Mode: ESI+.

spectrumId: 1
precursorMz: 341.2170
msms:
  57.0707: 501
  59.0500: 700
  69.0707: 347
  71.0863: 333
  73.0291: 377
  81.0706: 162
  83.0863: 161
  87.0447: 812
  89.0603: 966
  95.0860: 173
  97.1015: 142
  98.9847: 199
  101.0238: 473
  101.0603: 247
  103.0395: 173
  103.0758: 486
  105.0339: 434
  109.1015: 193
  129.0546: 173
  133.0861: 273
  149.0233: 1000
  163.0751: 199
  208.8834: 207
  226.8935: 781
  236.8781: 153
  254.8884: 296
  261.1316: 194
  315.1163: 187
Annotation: Likely formula C15H32O8 ([M+H]+, ion C15H33O8+). (p = 0.94). Retention time: 2.8 min.
Peaks:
- 57.0707 C4H9+
- 59.0500 C3H7O+
- 69.0707 C5H9+
- 71.0863 C5H11+
- 73.0291 C3H5O2+
- 81.0706 C6H9+
- 83.0863 C6H11+
- 87.0447 C4H7O2+
- 89.0603 C4H9O2+
- 95.0860 C7H11+
- 97.1015 C7H13+
- 101.0238 C4H5O3+
- 101.0603 C5H9O2+
- 103.0395 C4H7O3+
- 103.0758 C5H11O2+
- 105.0339 C7H5O+
- 109.1015 C8H13+
- 129.0546 C6H9O3+
- 163.0751 C10H11O2+
- 261.1316 C12H21O6+ (loss of C3H12O2)
Chance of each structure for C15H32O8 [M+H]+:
- COCCOCCOCCOCCOCCOCCOCCO: 30%
- other: 70%

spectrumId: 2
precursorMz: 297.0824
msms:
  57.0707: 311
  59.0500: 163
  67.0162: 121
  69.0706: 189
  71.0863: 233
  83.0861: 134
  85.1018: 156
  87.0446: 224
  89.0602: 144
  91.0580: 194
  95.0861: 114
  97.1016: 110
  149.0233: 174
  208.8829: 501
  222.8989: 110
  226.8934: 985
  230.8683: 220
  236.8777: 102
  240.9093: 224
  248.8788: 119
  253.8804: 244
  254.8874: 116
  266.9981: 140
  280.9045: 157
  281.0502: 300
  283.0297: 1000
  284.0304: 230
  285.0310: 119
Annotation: Low-mass fragments fit 97.1016 C7H13+, 89.0602 C4H9O2+, 87.0446 C4H7O2+, 85.1018 C6H13+, 83.0861 C6H11+, 71.0863 C5H11+, 69.0706 C5H9+, 59.0500 C3H7O+, 57.0707 C4H9+. No formula scored well. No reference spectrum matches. Retention time: 2.8 min.

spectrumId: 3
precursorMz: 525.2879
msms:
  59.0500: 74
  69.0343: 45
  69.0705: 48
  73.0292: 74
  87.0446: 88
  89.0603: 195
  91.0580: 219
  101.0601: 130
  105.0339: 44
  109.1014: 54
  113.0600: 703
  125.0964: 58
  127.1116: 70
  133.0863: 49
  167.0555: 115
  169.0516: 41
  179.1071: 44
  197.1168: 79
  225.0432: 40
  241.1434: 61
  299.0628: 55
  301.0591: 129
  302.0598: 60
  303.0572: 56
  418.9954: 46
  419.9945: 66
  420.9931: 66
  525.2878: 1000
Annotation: Tentative composition C24H45O12+. A better scan would help confirm this. (p = 0.68). Retention time: 2.8 min.
Peaks:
- 59.0500 C3H7O+
- 69.0343 C4H5O+
- 69.0705 C5H9+
- 73.0292 C3H5O2+
- 87.0446 C4H7O2+
- 89.0603 C4H9O2+
- 101.0601 C5H9O2+
- 105.0339 C7H5O+
- 109.1014 C8H13+
- 113.0600 C6H9O2+
- 125.0964 C8H13O+
- 127.1116 C8H15O+
- 167.0555 C5H11O6+
- 169.0516 C8H9O4+
- 179.1071 C11H15O2+
- 197.1168 C11H17O3+
- 241.1434 C13H21O4+
- 303.0572 C8H15O12+
- 525.2878 C24H45O12+ precursor

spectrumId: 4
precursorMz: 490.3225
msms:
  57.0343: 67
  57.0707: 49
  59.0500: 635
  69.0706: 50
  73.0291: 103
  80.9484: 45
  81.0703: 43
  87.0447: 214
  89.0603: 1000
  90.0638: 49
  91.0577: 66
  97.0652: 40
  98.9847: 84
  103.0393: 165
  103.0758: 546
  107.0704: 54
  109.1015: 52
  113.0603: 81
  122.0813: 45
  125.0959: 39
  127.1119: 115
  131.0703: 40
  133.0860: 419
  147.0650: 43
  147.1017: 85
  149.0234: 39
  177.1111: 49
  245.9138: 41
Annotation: Tentatively COCCOCCOCCOCCOCCOCCOCCOCCOCCOCCO or a related isomer (C21H44O11, [M+NH4]+). (p = 0.51). Retention time: 2.8 min.
Peaks:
- 57.0343 C3H5O+
- 57.0707 C4H9+
- 59.0500 C3H7O+
- 69.0706 C5H9+
- 73.0291 C3H5O2+
- 81.0703 C6H9+
- 87.0447 C4H7O2+
- 89.0603 C4H9O2+
- 97.0652 C6H9O+
- 103.0393 C4H7O3+
- 103.0758 C5H11O2+
- 107.0704 C4H11O3+
- 109.1015 C8H13+
- 113.0603 C6H9O2+
- 127.1119 C8H15O+
- 131.0703 C6H11O3+
- 147.0650 C6H11O4+
- 147.1017 C7H15O3+
- 177.1111 C8H17O4+
Chance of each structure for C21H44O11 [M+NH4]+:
- COCCOCCOCCOCCOCCOCCOCCOCCOCCOCCO: 43%
- other: 57%

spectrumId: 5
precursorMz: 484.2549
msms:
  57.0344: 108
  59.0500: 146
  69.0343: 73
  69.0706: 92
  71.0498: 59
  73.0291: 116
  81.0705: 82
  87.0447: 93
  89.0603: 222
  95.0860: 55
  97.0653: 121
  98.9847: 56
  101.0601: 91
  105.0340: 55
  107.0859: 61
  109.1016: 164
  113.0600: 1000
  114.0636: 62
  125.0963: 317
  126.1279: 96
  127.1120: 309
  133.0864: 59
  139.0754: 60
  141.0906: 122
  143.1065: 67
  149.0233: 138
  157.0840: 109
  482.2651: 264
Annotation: Tentative composition C24H38NO9+. The call may need more than this one scan. (p = 0.53). Retention time: 2.9 min.
Peaks:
- 57.0344 C3H5O+
- 59.0500 C3H7O+
- 69.0343 C4H5O+
- 69.0706 C5H9+
- 71.0498 C4H7O+
- 73.0291 C3H5O2+
- 81.0705 C6H9+
- 87.0447 C4H7O2+
- 89.0603 C4H9O2+
- 95.0860 C7H11+
- 97.0653 C6H9O+
- 101.0601 C5H9O2+
- 105.0340 C7H5O+
- 107.0859 C8H11+
- 109.1016 C8H13+
- 113.0600 C6H9O2+
- 125.0963 C8H13O+
- 127.1120 C8H15O+
- 139.0754 C8H11O2+
- 141.0906 C8H13O2+
- 143.1065 C8H15O2+

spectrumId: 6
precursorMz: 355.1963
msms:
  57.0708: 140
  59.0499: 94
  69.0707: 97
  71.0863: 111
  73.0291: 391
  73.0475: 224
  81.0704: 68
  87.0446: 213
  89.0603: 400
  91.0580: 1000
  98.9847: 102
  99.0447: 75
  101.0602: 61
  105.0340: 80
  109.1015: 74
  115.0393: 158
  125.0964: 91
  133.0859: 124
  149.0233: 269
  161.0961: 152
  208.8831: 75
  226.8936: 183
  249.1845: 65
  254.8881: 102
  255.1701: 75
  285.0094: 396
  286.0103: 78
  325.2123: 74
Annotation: Tentative composition C16H27N4O5+. The call may need more than this one scan. Some main peaks are unassigned, so the spectrum may be mixed. Retention time: 2.9 min.

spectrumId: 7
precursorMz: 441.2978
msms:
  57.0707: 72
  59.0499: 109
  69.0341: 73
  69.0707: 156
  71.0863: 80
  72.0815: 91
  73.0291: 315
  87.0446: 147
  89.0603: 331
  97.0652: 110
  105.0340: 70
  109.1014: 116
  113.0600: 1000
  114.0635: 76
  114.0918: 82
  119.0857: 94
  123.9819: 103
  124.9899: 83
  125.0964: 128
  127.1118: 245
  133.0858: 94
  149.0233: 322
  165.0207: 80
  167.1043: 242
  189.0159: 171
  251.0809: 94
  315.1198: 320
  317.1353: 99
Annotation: Tentatively Diisononyl phthalate, CC(C)CCCCCCOC(=O)c1ccccc1C(=O)OCCCCCCC(C)C or a related isomer (C26H42O4, [M+Na]+). Likely class: Benzene and substituted derivatives. This ion alone may not settle the call. (p = 0.53). Retention time: 2.9 min.
Peaks:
- 57.0707 C4H9+
- 59.0499 C3H7O+
- 69.0341 C4H5O+
- 69.0707 C5H9+
- 71.0863 C5H11+
- 73.0291 C3H5O2+
- 87.0446 C4H7O2+
- 97.0652 C6H9O+
- 105.0340 C7H5O+
- 109.1014 C8H13+
- 113.0600 C6H9O2+
- 119.0857 C9H11+
- 125.0964 C8H13O+
- 127.1118 C8H15O+
- 165.0207 C8H5O4+
- 167.1043 C8H16NaO2+
- 189.0159 C8H6NaO4+

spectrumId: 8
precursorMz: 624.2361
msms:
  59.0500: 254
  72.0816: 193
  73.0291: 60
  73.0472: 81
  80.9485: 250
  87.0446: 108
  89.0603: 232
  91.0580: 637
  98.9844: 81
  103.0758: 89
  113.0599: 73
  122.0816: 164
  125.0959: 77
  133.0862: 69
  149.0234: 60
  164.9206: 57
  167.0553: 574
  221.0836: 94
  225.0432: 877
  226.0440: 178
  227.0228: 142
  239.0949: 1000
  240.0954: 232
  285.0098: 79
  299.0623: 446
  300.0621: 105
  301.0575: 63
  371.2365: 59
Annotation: Low-mass fragments fit 122.0816 C4H12NO3+, 89.0603 C4H9O2+, 87.0446 C4H7O2+, 73.0291 C3H5O2+, 72.0816 C4H10N+, 59.0500 C3H7O+. Commonly read as 89.0603 (polyethylene glycol unit), though other structures fit. No formula scored well. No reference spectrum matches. Retention time: 2.9 min.

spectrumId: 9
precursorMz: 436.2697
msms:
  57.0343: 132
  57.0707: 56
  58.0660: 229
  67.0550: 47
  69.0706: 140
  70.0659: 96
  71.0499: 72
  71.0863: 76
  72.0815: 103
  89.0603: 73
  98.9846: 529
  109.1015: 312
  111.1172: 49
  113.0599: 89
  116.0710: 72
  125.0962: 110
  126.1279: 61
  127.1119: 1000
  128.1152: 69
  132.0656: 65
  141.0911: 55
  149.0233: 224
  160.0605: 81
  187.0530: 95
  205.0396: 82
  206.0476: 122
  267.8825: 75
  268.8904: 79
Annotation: Low-mass fragments fit 132.0656 C5H10NO3+, 126.1279 C8H16N+, 116.0710 C5H10NO2+, 89.0603 C4H9O2+, 72.0815 C4H10N+, 71.0863 C5H11+, 70.0659 C4H8N+, 69.0706 C5H9+, 58.0660 C3H8N+, 57.0707 C4H9+, 57.0343 C3H5O+. No formula scored well. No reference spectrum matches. Retention time: 2.9 min.

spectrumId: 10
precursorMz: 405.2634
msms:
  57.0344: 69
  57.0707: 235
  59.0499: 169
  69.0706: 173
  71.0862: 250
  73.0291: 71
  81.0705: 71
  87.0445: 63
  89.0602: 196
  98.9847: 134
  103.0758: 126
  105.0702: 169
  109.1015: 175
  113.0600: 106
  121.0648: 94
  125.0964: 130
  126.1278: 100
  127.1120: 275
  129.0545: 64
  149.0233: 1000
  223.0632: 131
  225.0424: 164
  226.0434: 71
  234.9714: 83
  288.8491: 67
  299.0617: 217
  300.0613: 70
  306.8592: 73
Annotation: Tentative composition C24H37O5+. This ion alone may not settle the call. (p = 0.85). Retention time: 2.9 min.
Peaks:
- 57.0344 C3H5O+
- 57.0707 C4H9+
- 59.0499 C3H7O+
- 69.0706 C5H9+
- 71.0862 C5H11+
- 73.0291 C3H5O2+
- 81.0705 C6H9+
- 87.0445 C4H7O2+
- 103.0758 C5H11O2+
- 105.0702 C8H9+
- 109.1015 C8H13+
- 113.0600 C6H9O2+
- 121.0648 C8H9O+
- 125.0964 C8H13O+
- 127.1120 C8H15O+
- 129.0545 C6H9O3+
- 223.0632 C11H11O5+

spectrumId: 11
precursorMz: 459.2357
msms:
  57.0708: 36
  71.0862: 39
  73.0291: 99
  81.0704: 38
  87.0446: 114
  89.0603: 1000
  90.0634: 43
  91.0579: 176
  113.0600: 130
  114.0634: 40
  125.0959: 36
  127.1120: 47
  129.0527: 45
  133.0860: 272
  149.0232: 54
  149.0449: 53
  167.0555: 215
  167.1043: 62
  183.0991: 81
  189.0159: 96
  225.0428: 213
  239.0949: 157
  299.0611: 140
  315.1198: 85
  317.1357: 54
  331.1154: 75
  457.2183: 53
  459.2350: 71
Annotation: Low-mass fragments fit 89.0603 C4H9O2+, 87.0446 C4H7O2+, 73.0291 C3H5O2+. Commonly read as 89.0603 (polyethylene glycol unit), though other structures fit. No formula scored well. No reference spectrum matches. Retention time: 3.0 min.

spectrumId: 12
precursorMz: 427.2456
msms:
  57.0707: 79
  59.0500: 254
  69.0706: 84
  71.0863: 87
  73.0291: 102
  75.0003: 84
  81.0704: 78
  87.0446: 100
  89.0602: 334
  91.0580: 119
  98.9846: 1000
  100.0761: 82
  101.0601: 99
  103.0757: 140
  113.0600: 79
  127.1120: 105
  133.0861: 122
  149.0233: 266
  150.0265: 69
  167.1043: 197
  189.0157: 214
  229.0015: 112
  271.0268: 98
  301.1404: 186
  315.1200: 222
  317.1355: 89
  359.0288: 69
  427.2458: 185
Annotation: Likely formula C24H36O5 ([M+Na]+, ion C24H36NaO5+). This ion alone may not settle the call. (p = 0.87). Retention time: 3.0 min.
Peaks:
- 57.0707 C4H9+
- 59.0500 C3H7O+
- 69.0706 C5H9+
- 71.0863 C5H11+
- 73.0291 C3H5O2+
- 81.0704 C6H9+
- 87.0446 C4H7O2+
- 101.0601 C5H9O2+
- 103.0757 C5H11O2+
- 113.0600 C6H9O2+
- 127.1120 C8H15O+
- 167.1043 C8H16NaO2+
- 189.0157 C8H6NaO4+
- 301.1404 C16H22NaO4+
- 315.1200 C16H20NaO5+
- 317.1355 C16H22NaO5+
- 427.2458 C24H36NaO5+ precursor

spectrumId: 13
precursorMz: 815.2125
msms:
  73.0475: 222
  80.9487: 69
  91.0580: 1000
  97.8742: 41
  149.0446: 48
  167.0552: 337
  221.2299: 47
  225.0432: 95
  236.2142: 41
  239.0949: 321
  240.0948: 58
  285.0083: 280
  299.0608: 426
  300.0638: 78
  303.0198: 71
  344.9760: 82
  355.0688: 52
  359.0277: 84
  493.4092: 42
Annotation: Reads as siloxane background ion. (p = 0.95). Retention time: 3.0 min.

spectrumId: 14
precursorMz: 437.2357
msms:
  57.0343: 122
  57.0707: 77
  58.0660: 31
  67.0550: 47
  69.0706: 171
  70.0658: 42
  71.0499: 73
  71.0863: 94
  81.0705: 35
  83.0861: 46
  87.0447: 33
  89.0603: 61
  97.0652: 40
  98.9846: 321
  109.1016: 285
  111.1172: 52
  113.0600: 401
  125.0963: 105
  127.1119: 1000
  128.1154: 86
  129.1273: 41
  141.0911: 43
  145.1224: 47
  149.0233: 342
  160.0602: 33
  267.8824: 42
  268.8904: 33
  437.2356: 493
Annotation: Low-mass fragments fit 111.1172 C8H15+, 89.0603 C4H9O2+, 71.0863 C5H11+, 69.0706 C5H9+, 57.0707 C4H9+, 57.0343 C3H5O+. Ranked ion formulas (unconfirmed): C18H38NaO10+ (score 0.16, explains 90%). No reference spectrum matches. Retention time: 3.0 min.

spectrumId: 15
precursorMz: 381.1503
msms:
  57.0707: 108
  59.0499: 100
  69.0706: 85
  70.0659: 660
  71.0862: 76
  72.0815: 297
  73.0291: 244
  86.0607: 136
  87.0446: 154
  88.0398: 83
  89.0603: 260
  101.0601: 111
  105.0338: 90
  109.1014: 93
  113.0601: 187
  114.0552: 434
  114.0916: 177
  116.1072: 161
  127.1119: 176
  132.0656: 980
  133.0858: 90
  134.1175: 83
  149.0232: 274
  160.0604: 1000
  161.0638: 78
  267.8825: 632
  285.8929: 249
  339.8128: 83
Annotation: [M+H]+ of C14H24N2O10; probably EGTA, O=C(O)CN(CCOCCOCCN(CC(=O)O)CC(=O)O)CC(=O)O or a near isomer. Likely class: Carboxylic acids and derivatives. (p = 0.77). Retention time: 3.0 min.
Peaks:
- 57.0707 C4H9+
- 59.0499 C3H7O+
- 69.0706 C5H9+
- 70.0659 C4H8N+
- 71.0862 C5H11+
- 72.0815 C4H10N+
- 73.0291 C3H5O2+
- 86.0607 C4H8NO+
- 87.0446 C4H7O2+
- 88.0398 C3H6NO2+
- 89.0603 C4H9O2+
- 101.0601 C5H9O2+
- 105.0338 C7H5O+
- 109.1014 C8H13+
- 113.0601 C6H9O2+
- 114.0552 C5H8NO2+
- 114.0916 C6H12NO+
- 116.1072 C6H14NO+
- 127.1119 C8H15O+
- 132.0656 C5H10NO3+
- 134.1175 C6H16NO2+
- 160.0604 C6H10NO4+
Chance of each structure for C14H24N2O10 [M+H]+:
- EGTA, O=C(O)CN(CCOCCOCCN(CC(=O)O)CC(=O)O)CC(=O)O: 25%
- other: 75%

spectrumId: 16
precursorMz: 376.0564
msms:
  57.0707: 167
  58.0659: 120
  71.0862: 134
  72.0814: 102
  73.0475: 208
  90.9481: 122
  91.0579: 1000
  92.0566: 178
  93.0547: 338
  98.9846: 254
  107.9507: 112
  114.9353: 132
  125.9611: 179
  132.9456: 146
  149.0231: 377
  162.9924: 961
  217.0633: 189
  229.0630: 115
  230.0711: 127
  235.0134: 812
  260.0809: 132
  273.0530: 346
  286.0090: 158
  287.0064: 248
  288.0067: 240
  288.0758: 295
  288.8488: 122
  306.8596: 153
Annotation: Low-mass fragments fit 93.0547 C3H9O3+, 72.0814 C4H10N+, 71.0862 C5H11+, 58.0659 C3H8N+, 57.0707 C4H9+. No formula scored well. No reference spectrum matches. Retention time: 3.1 min.

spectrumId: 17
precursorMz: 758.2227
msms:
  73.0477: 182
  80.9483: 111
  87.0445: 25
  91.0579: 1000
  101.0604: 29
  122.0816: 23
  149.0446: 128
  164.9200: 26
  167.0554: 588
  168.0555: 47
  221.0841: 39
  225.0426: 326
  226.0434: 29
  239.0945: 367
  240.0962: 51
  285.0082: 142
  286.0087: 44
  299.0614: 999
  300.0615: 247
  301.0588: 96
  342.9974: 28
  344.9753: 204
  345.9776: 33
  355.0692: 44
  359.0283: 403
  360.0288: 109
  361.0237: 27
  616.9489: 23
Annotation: Reads as siloxane background ion. (p = 0.95). Retention time: 3.1 min.

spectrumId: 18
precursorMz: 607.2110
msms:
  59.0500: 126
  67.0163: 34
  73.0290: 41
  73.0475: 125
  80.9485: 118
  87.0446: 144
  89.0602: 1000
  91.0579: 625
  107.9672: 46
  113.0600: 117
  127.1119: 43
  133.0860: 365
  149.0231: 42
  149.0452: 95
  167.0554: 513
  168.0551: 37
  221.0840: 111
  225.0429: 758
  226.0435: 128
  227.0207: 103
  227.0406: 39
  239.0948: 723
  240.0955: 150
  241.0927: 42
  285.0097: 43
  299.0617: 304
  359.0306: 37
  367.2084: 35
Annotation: Reads as siloxane background ion. (p = 0.95). Retention time: 3.1 min.

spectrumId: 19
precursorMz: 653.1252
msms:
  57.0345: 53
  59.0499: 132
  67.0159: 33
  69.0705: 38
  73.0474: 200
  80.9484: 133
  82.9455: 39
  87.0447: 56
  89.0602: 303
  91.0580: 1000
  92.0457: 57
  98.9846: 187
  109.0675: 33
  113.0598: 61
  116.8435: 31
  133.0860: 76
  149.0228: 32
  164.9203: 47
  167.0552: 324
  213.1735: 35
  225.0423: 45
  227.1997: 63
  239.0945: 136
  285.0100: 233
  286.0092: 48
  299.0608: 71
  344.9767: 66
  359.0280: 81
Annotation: Low-mass fragments fit 89.0602 C4H9O2+, 87.0447 C4H7O2+, 59.0499 C3H7O+, 57.0345 C3H5O+. Commonly read as 89.0602 (polyethylene glycol unit), though other structures fit. No formula scored well. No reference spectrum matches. Retention time: 3.1 min.

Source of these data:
Source: Theonella swinhoei
Mass spectrometer: Q Exactive
Sample: strain: yellow chemotype
Study: Theonella swinhoei (yellow chemotype) and Entotheonella enriched cell fractions
Repository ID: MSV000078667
